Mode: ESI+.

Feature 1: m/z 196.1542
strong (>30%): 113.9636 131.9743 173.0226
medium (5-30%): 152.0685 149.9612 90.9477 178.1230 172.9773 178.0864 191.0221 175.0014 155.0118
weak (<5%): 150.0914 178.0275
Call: Reads as inorganic or metal-containing ion. A better scan would help confirm this. Confidence 0.78. tR 67 s.

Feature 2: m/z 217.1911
strong (>30%): 88.1121 [C5H14N+] 130.0863 [C6H12NO2+]
medium (5-30%): 112.0757 [C6H10NO+]
weak (<5%): 80.9480
Call: Best ion formula, uncertain: C11H25N2O2+. Confidence 0.68. tR 69 s.

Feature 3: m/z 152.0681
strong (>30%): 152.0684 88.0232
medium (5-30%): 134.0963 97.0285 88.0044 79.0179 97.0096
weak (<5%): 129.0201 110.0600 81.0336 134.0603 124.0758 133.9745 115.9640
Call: Composition C6H11NNaO2+; not identified further. This ion alone may not settle the call. tR 73 s.

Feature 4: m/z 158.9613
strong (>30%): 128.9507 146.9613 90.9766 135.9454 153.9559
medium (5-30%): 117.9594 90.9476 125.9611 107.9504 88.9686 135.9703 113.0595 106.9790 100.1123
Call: Reads as inorganic or metal-containing ion. Confidence 0.80. tR 76 s.

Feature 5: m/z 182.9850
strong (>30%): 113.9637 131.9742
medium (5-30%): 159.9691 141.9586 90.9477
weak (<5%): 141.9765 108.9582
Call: Reads as inorganic or metal-containing ion. Confidence 0.80. tR 82 s.

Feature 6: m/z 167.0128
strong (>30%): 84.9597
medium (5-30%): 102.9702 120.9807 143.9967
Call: Reads as inorganic or metal-containing ion. Confidence 0.80. tR 93 s.

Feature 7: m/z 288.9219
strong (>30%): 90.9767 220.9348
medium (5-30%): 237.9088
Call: Reads as inorganic or metal-containing ion. Confidence 0.80. tR 99 s.

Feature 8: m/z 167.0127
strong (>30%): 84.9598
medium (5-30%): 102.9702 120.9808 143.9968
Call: Reads as inorganic or metal-containing ion. Confidence 0.80. tR 119 s.

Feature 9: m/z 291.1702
strong (>30%): 273.1597 [C16H21N2O2+] 291.1708 [C16H23N2O3+ precursor]
weak (<5%): 273.1291 202.1227
Call: Tentatively Procaterol, CCC(NC(C)C)C(O)c1ccc(O)c2nc(O)ccc12 or a related isomer (C16H22N2O3, [M+H]+). Confidence 0.63. tR 124 s.
Structure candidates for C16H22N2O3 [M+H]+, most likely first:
  Procaterol, CCC(NC(C)C)C(O)c1ccc(O)c2nc(O)ccc12 39%
  CC1CC23NC4CCN2C(=O)CCC32C(CC(=O)C42)C1O (in silico) 3%
  something else 58%

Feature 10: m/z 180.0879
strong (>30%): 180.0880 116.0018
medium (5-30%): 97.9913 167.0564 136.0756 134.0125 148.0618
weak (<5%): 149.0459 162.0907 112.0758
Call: Best ion formula, uncertain: C7H10N5O+. The call may need more than this one scan. tR 127 s.

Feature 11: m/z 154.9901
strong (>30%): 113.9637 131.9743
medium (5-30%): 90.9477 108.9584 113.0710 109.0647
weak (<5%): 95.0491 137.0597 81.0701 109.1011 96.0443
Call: Likely iron adduct ion: FeC4H7N2O+. Confidence 0.92. tR 128 s.

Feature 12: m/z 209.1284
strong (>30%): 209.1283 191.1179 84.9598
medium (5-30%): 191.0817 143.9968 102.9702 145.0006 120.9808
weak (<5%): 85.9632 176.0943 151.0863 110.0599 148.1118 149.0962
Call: Best ion formula, uncertain: C11H17N2O2+. tR 130 s.

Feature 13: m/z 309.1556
strong (>30%): 309.1555 [C14H21N4O4+ precursor] 279.1452 [C13H19N4O3+]
medium (5-30%): 122.0713 [C6H8N3+] 165.1136 [C8H13N4+] 291.1388
weak (<5%): 81.0449 [C4H5N2+] 126.0222 124.0760 184.0974 263.1393
Call: Best ion formula, uncertain: C14H21N4O4+. A better scan would help confirm this. Confidence 0.81. tR 133 s.

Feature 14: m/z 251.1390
strong (>30%): 251.1387 [C13H19N2O3+ precursor]
medium (5-30%): 234.1113 233.1287 [C13H17N2O2+] 206.1173 [C12H16NO2+] 192.1011 [C11H14NO2+]
weak (<5%): 138.0544 [C7H8NO2+] 138.1020 150.0906 [C9H12NO+] 164.1067 [C10H14NO+] 205.1327 [C12H17N2O+] 188.1061 [C12H14NO+] 124.0754 [C7H10NO+] 168.1014 [C9H14NO2+] 178.1216
Call: Composition C13H19N2O3+; not identified further. Confidence 1.00. tR 138 s.

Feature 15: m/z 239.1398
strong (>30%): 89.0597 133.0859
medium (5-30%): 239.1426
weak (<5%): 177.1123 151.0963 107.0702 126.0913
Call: C12H19N2O3+; most likely C12H18N2O3 as [M+H]+. No structure assigned. Confidence 0.86. tR 139 s.
Structure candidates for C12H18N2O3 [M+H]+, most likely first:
  Secobarbital, C=CCC1(C(C)CCC)C(O)=NC(=O)N=C1O 15%
  something else 85%

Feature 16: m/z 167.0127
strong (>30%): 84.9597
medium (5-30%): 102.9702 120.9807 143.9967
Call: Reads as inorganic or metal-containing ion. Confidence 0.80. tR 142 s.

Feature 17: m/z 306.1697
strong (>30%): 306.1709 [C17H24NO4+ precursor]
medium (5-30%): 96.0808 [C6H10N+] 274.1441 [C16H20NO3+]
weak (<5%): 288.1320 256.1333 [C16H18NO2+] 288.1619 228.1390 [C15H18NO+] 265.1194 289.1194 261.1243 194.1000 260.1367 119.0854 [C9H11+] 271.1113
Call: C17H24NO4+; most likely C17H23NO4 as [M+H]+. No structure assigned. Confidence 0.74. tR 143 s.
Structure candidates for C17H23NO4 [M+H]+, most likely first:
  COC1CC=C2CCN3CCCC4(O)COC(=O)C=C4C23C1 18%
  something else 82%

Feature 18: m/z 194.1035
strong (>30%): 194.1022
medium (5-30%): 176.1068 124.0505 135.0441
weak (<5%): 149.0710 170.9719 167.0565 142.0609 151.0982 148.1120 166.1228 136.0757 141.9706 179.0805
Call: Composition C8H12N5O+; not identified further. A better scan would help confirm this. tR 144 s.

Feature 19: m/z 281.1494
strong (>30%): 281.1495 [C14H21N2O4+ precursor]
medium (5-30%): 263.1389 [C14H19N2O3+] 124.0757 [C7H10NO+] 264.1219 218.1175 [C13H16NO2+]
weak (<5%): 109.0649 [C7H9O+] 246.1135 175.1116 [C12H15O+] 178.0846 245.1272 236.1292 190.0865 [C11H12NO2+] 140.0705 [C7H10NO2+] 110.0602 [C6H8NO+]
Call: Best ion formula, uncertain: C14H21N2O4+. Confidence 0.89. tR 145 s.

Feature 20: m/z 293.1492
strong (>30%): 293.1503 [C15H21N2O4+ precursor]
medium (5-30%): 275.1382 [C15H19N2O3+]
weak (<5%): 261.1237 [C14H17N2O3+] 276.1253 248.1300 140.0706 [C7H10NO2+] 247.1439 [C14H19N2O2+] 258.1122 [C15H16NO3+] 230.1179 [C14H16NO2+] 232.1339 [C14H18NO2+] 263.1393 [C14H19N2O3+] 87.0442 [C4H7O2+] 231.1488 [C14H19N2O+] 95.0492 [C6H7O+]
Call: C15H21N2O4+; most likely C15H20N2O4 as [M+H]+. No structure assigned. Confidence 0.83. tR 146 s.
Structure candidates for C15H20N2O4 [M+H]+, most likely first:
  Epiderstatin, CC1CC(C)C(O)=NC1=CC(=O)CC1CC(=O)N=C(O)C1 40%
  Bripiodionen, CC(C)C1OC(=C2C(=O)C(CC(N)=O)N=C2O)C=CC1C 8%
  CC1CC(C)C(O)=C(C(=N)CC2CC(=O)NC(=O)C2)C1=O 6%
  CC1(C)CC(=O)C(C(=N)CC2CC(=O)NC(=O)C2)=C(O)C1 6%
  something else 40%

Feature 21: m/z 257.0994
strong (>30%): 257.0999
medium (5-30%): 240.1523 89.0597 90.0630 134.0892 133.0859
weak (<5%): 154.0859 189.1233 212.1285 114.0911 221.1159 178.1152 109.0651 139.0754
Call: Composition C10H18NaO6+; not identified further. This ion alone may not settle the call. tR 147 s.

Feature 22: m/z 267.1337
strong (>30%): 267.1335 [C13H19N2O4+ precursor] 249.1254
medium (5-30%): 250.1065 [C13H16NO4+] 222.1128 [C12H16NO3+] 138.0914 [C8H12NO+] 204.1019 [C12H14NO2+] 180.1015 [C10H14NO2+] 124.0756 [C7H10NO+] 208.0975 [C11H14NO3+] 226.1064 232.0970 [C13H14NO3+] 161.0962 [C11H13O+] 206.1176 [C12H16NO2+] 249.1617
Call: Composition C13H19N2O4+; not identified further. Confidence 0.99. tR 149 s.

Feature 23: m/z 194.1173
strong (>30%): 194.1181 [C11H16NO2+ precursor] 176.1068 [C11H14NO+]
medium (5-30%): 124.0505 135.0440 [C8H7O2+] 167.0563 151.0982 181.0598
weak (<5%): 148.1120 [C10H14N+] 170.9725 142.0610 136.0758 [C8H10NO+] 149.0710 176.0838 141.9705
Call: Composition C11H16NO2+; not identified further. A better scan would help confirm this. Confidence 0.97. tR 150 s.

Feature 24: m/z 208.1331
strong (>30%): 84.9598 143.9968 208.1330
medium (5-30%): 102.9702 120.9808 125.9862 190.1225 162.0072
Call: Best ion formula, uncertain: C12H18NO2+. The call may need more than this one scan. Some main peaks are unassigned, so the spectrum may be mixed. tR 150 s.

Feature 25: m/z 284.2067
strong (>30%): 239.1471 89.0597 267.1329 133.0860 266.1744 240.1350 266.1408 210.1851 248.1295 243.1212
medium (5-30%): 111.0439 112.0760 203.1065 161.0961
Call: Composition C12H30NO6+; not identified further. A better scan would help confirm this. tR 152 s.

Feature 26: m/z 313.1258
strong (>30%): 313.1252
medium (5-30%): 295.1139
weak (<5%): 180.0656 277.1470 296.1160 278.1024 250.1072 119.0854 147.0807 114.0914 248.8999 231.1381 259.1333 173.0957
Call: Best ion formula, uncertain: C13H22NaO7+. tR 155 s.

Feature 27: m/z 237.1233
strong (>30%): 237.1239 [C12H17N2O3+ precursor]
medium (5-30%): 219.1144 220.0966 [C12H14NO3+] 192.1018 [C11H14NO2+] 164.0710 [C9H10NO2+] 178.0857 [C10H12NO2+] 124.0758 [C7H10NO+] 149.0965 [C10H13O+] 150.0916 [C9H12NO+]
weak (<5%): 176.1069 [C11H14NO+] 179.0813 [C9H11N2O2+] 191.1037 219.1489 177.0909 [C11H13O2+]
Call: Composition C12H17N2O3+; not identified further. Confidence 0.99. tR 156 s.

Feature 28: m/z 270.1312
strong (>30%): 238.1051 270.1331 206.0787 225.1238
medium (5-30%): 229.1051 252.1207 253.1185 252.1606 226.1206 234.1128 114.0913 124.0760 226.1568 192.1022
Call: Precursor loses H2O to 252.1207, CH4O to 238.1051. Small ions: 114.0913 C6H12NO+. tR 157 s.

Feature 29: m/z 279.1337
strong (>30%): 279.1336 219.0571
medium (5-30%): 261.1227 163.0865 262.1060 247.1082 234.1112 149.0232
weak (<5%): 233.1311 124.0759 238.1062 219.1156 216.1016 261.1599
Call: Composition C14H19N2O4+; not identified further. A better scan would help confirm this. tR 158 s.

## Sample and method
Source given for the study: environmental samples
MS platform: Q Exactive
Preparation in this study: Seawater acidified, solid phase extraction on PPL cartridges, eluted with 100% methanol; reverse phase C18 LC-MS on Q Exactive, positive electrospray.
Setting: oxycline
Material: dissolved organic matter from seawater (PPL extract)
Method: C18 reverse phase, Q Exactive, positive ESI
Extract: solid phase extraction (PPL), methanol
Project: Lab ETNP 2017 and 2018
